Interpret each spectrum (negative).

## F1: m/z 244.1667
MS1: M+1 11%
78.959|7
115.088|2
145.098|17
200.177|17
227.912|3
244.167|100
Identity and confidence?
Tentatively Valyllysine, CC(C)C(N)C(=O)NC(CCCCN)C(=O)O or a related isomer (C11H23N3O3, [M-H]-). Likely class: Carboxylic acids and derivatives. Confidence 0.62. It comes off at 562 s. CE 57.
Assigned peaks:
- 244.167 C11H22N3O3- (precursor)
- 200.177 C10H22N3O-
- 145.098 C6H13N2O2-
- 115.088 C5H11N2O-
Chance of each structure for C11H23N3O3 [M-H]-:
- Valyllysine, CC(C)C(N)C(=O)NC(CCCCN)C(=O)O: 62%
- 2-amino-6-[(2-amino-3-methylbutanoyl)amino]hexanoic acid, CC(C)C(N)C(=O)NCCCCC(N)C(=O)O: 4%
- none of these: 34%

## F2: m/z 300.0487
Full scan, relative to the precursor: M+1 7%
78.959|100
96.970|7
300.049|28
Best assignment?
[M-H]- of C8H16NO9P; best candidate, uncertain: N-Acetyl-D-Glucosamine 6-Phosphate, CC(=O)NC1C(O)OC(COP(=O)(O)O)C(O)C1O. Likely class: Organooxygen compounds. Confidence 0.60. It comes off at 563 s. CE 57.
Assigned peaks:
- 300.049 C8H15NO9P- (precursor)
- 96.970 H2O4P-
- 78.959 O3P-
Chance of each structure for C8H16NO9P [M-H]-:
- N-Acetyl-D-Glucosamine 6-Phosphate, CC(=O)NC1C(O)OC(COP(=O)(O)O)C(O)C1O: 60%
- CC(=O)NC(C=O)C(O)C(O)C(O)COP(=O)(O)O: 7%
- none of these: 33%

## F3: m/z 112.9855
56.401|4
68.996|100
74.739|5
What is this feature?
Ion C2F3O2-, likely [M-H]- of C2HF3O2; structure open. Likely class: Carboxylic acids and derivatives. A better scan would help confirm this. Confidence 0.91. It comes off at 564 s. CE 57.
Assigned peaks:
- 68.996 CF3-
Chance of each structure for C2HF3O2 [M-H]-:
- Trifluoroacetic acid, O=C(O)C(F)(F)F: 47%
- 2,2-difluoro-2-hydroxyacetyl fluoride, O=C(F)C(O)(F)F: 9%
- difluoromethyl carbonofluoridate, O=C(F)OC(F)F: 4%
- none of these: 40%

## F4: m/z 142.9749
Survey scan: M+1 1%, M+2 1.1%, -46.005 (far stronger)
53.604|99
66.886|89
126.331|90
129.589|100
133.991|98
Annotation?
Best ion formula, uncertain: CH4O6P-. Another ion of the same compound would help confirm this. Much of the strong signal is not assigned to this ion. It comes off at 566 s. CE 57.

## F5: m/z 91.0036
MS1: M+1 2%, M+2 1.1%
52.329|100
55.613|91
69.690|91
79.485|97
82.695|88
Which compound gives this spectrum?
Best ion formula, uncertain: C2H3O4-. A better scan would help confirm this. Much of the strong signal is not assigned to this ion. It comes off at 566 s. CE 57.

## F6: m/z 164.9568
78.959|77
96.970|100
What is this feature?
Reads as inorganic or metal-containing ion. A better scan would help confirm this. Confidence 0.78. It comes off at 567 s. CE 57.

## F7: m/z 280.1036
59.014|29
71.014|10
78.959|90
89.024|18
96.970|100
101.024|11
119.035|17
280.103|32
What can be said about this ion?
Unassigned. The spectrum may be mixed. It comes off at 567 s. CE 57.

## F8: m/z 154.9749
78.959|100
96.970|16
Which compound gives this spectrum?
[M-H]- of C2H5O6P, probably 2-Phosphoglycolic Acid, O=C(O)COP(=O)(O)O. Likely class: Organic phosphoric acids and derivatives. Confidence 0.77. It comes off at 567 s. CE 57.
Assigned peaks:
- 96.970 H2O4P- dihydrogen phosphate
- 78.959 O3P- metaphosphate
Chance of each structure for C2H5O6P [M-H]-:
- 2-Phosphoglycolic Acid, O=C(O)COP(=O)(O)O: 77%
- none of these: 23%

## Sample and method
Species: Homo sapiens
Instrument: Thermo Q Exactive HF hybrid Orbitrap
Strain: A549
Material: A549 cells
Treatment: mock infection (DMEM only)
Time: 4 days
Sample metadata: genotype: Human
Data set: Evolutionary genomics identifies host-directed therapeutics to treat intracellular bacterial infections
